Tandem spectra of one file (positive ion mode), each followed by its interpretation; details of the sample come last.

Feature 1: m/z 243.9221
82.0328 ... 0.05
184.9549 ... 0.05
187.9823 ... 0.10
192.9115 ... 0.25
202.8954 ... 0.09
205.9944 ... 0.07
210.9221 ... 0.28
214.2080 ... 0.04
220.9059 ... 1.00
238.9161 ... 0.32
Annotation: Reads as inorganic or metal-containing ion. Retention 0.2 min.

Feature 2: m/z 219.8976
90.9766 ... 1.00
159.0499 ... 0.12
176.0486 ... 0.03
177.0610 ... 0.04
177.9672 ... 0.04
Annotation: Reads as inorganic or metal-containing ion. Retention 0.2 min.

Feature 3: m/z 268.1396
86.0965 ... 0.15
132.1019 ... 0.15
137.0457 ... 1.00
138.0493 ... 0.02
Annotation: C11H18N5O3+; most likely C11H17N5O3 as [M+H]+. No structure assigned. Class: Carboxylic acids and derivatives. Retention 0.4 min.

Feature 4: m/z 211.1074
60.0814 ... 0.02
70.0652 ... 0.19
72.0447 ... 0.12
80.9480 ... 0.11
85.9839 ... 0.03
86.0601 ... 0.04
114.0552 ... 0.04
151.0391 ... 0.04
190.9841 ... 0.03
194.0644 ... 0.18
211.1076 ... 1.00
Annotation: Tentative composition C10H15N2O3+. Class: Carboxylic acids and derivatives. Retention 0.7 min.

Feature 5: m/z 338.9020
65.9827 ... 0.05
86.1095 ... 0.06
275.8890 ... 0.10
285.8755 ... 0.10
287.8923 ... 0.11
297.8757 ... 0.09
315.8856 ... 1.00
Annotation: Reads as inorganic or metal-containing ion. Retention 2.5 min.

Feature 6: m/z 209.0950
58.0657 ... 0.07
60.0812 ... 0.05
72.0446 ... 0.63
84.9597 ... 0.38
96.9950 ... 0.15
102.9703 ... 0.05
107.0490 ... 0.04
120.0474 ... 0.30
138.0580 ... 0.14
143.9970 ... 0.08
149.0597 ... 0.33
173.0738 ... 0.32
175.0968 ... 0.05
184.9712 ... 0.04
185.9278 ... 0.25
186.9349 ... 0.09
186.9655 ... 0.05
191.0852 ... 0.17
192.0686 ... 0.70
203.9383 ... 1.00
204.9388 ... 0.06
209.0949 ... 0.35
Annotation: Losses from the precursor: NH3 to 192.0686, H2O to 191.0852, 2 H2O to 173.0738. Formula: undetermined. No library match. Retention 2.9 min.

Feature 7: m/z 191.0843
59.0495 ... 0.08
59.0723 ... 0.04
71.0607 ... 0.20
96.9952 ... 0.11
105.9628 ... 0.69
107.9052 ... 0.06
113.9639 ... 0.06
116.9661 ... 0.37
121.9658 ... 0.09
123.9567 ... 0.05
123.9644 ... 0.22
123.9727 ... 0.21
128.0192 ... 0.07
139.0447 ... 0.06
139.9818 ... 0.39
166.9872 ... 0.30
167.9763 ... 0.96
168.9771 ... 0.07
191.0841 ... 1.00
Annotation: Formula: undetermined. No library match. Retention 3.0 min.

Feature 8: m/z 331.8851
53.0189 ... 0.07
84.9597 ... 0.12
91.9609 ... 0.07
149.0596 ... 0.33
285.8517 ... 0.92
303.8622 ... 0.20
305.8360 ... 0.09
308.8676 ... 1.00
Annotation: Reads as inorganic or metal-containing ion. Retention 4.7 min.

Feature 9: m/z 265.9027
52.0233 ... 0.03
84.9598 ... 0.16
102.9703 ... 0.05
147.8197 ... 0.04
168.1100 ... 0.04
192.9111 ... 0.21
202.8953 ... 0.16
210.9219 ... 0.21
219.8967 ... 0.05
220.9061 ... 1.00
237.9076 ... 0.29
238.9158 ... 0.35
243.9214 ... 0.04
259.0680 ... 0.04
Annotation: Reads as inorganic or metal-containing ion. Retention 5.4 min.

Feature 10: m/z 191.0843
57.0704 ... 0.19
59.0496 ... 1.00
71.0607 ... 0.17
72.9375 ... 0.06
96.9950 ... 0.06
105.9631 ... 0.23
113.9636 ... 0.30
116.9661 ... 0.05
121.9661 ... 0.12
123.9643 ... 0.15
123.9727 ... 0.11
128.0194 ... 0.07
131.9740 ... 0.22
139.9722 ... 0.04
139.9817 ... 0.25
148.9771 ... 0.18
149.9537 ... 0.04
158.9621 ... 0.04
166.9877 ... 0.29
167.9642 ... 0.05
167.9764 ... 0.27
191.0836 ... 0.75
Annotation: Formula: undetermined. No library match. Retention 5.4 min.

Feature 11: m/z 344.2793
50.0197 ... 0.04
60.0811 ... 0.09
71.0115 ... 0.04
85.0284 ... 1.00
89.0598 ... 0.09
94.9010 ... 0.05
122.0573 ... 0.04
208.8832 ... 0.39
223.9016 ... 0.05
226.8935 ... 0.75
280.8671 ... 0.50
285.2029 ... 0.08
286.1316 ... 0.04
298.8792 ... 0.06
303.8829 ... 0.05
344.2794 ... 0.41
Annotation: Ion formula C19H38NO4+; adduct and structure open. Much of the strong signal is not assigned to this ion. Retention 5.6 min.

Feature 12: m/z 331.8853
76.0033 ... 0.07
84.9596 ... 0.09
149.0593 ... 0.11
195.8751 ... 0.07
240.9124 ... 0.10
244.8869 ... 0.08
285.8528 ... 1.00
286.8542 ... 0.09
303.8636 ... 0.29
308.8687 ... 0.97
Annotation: Reads as inorganic or metal-containing ion. Retention 5.7 min.

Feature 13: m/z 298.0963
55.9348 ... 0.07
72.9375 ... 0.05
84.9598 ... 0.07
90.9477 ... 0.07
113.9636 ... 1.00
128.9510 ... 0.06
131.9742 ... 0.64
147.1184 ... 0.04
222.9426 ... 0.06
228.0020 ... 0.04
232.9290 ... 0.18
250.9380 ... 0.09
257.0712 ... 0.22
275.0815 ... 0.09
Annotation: Formula: undetermined. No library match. Retention 6.1 min.

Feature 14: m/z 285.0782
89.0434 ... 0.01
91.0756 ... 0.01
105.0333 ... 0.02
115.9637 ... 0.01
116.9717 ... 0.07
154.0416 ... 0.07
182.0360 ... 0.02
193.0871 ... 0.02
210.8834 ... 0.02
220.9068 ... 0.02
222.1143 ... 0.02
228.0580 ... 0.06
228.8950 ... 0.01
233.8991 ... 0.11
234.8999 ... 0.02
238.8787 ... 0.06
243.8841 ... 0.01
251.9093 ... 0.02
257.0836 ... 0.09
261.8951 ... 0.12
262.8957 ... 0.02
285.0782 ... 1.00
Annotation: Losses from the precursor: CO to 257.0836. C16H14ClN2O+; most likely C16H13ClN2O as [M+H]+. No structure assigned. Retention 6.2 min.

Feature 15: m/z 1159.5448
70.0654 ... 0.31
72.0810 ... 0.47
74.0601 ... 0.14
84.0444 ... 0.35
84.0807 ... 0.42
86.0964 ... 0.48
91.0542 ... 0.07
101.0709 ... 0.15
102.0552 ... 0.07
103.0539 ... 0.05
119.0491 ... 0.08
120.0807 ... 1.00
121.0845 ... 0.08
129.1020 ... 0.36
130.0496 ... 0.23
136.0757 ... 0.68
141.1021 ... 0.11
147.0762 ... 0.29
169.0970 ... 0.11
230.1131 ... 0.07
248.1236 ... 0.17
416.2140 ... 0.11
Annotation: Formula: undetermined. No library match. Retention 6.3 min.

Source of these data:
Species: Homo sapiens
MS platform: Q Exactive
Study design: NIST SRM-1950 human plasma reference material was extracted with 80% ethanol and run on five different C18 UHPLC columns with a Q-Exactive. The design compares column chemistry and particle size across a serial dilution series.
Sample metadata: dose: dilution factor 5; extract: 80% ethanol; method: Luna 1.6 um C18 PS; material: serum (NIST SRM 1950)
Project: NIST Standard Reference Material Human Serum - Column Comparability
